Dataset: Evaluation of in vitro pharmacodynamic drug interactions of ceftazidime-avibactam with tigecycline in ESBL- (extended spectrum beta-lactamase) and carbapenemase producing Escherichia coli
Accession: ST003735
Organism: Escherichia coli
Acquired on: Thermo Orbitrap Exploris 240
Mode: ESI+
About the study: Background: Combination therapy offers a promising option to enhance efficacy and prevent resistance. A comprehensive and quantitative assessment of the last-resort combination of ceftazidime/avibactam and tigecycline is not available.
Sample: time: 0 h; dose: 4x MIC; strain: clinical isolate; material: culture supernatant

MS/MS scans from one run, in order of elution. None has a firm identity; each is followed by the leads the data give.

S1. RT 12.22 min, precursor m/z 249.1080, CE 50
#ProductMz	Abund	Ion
56.049	289	C3H6N+ loss of C6H11NO6
72.081	235	C4H10N+ loss of C5H7NO6
74.060	999	C3H8NO+ loss of C6H9NO5
84.044	318	C4H6NO+ loss of C5H11NO5
148.061	219	C5H10NO4+ loss of C4H7NO2
195.132	149
221.025	144
Annotation: [M+H]+ of C9H16N2O6; a weak lead is Thr-Glu, CC(O)C(N)C(=O)NC(CCC(=O)O)C(=O)O or something close to it. Class: Carboxylic acids and derivatives.
Structure candidates for C9H16N2O6 [M+H]+, most likely first: Thr-Glu, CC(O)C(N)C(=O)NC(CCC(=O)O)C(=O)O 69% | none of these 31%

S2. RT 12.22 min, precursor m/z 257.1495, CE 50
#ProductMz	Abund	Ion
55.054	139	C4H7+
70.065	543	C4H8N+ loss of C8H13NO4
72.081	821	C4H10N+ loss of C8H11NO4
83.061	120	C4H7N2+ loss of C8H14O4
84.081	145	C5H10N+ loss of C7H11NO4
86.060	149	C4H8NO+ loss of C8H13NO3
98.060	200	C5H8NO+ loss of C7H13NO3
98.096	999	C6H12N+ loss of C6H9NO4
110.071	948
138.150	69
142.098	193
156.077	110
Annotation: Best ion formula, uncertain: C12H21N2O4+. The spectrum may be mixed.

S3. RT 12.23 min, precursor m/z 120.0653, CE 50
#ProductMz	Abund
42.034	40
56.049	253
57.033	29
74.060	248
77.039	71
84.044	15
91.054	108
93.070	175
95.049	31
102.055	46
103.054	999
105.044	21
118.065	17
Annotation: The ion is C4H10NO3+.

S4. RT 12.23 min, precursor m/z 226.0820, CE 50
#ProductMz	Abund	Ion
70.065	776	C4H8N+ loss of C5H4N2O4
84.081	358	C5H10N+ loss of C4H2N2O4
119.060	447	C7H7N2+ loss of C2H5NO4
122.071	417	C6H8N3+ loss of C3H4O4
125.071	764	C6H9N2O+ loss of C3H3NO3
134.071	950	C7H8N3+ loss of C2H4O4
147.055	464	C8H7N2O+ loss of CH5NO3
180.077	796	C8H10N3O2+ loss of CH2O2
193.232	347
209.129	999
Annotation: Likely formula C9H11N3O4 ([M+H]+, ion C9H12N3O4+). Class: Carboxylic acids and derivatives.
Structure candidates for C9H11N3O4 [M+H]+, most likely first: 3-[(3S)-3-amino-3-carboxypropyl]pyrazine-2-carboxylic acid, NC(CCc1nccnc1C(=O)O)C(=O)O 9% | 2-[5-(2-aminoethyl)-1H-imidazol-2-yl]but-2-enedioic acid, NCCc1cnc(C(=CC(=O)O)C(=O)O)[nH]1 3% | none of these 88%

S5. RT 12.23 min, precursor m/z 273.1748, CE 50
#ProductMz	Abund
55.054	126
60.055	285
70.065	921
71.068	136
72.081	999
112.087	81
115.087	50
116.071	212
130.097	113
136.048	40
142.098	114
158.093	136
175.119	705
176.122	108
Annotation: Likely formula C11H21N5O3 ([M+H]+, ion C11H22N5O3+). Class: Carboxylic acids and derivatives. What was isolated is the M+1 isotope of that ion.

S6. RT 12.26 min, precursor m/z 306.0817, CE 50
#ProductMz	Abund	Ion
70.065	535	C4H8N+
84.045	999	C4H6NO+
85.029	759	C4H5O2+
95.953	351
172.062	671
230.829	336
Annotation: Likely formula C11H15NO9 ([M+H]+, ion C11H16NO9+). Class: Carboxylic acids and derivatives. This scan alone may not settle the call.

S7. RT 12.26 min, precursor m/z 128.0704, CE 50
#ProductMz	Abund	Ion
59.908	153
70.065	233	C4H8N+ loss of C2H2O2
73.880	176
82.065	999	C5H8N+ loss of CH2O2
100.076	278	C5H10NO+ loss of CO
128.071	575	C6H10NO2+ precursor
Annotation: Likely formula C6H9NO2 ([M+H]+, ion C6H10NO2+). Class: Carboxylic acids and derivatives.
Structure candidates for C6H9NO2 [M+H]+, most likely first: 3-hydroxy-4-prop-2-enylazetidin-2-one, C=CCC1NC(=O)C1O 7% | 3-hydroxy-4-methyl-3,4-dihydro-2H-pyrrole-5-carbaldehyde, CC1C(C=O)=NCC1O 3% | none of these 90%

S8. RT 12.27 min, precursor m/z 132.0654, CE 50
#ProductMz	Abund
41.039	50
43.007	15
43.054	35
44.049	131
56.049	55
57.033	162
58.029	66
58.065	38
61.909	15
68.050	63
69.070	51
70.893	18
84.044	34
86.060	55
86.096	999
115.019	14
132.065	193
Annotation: The ion is C5H10NO3+. Much of the strong signal is not assigned to this ion. The spectrum may be mixed.
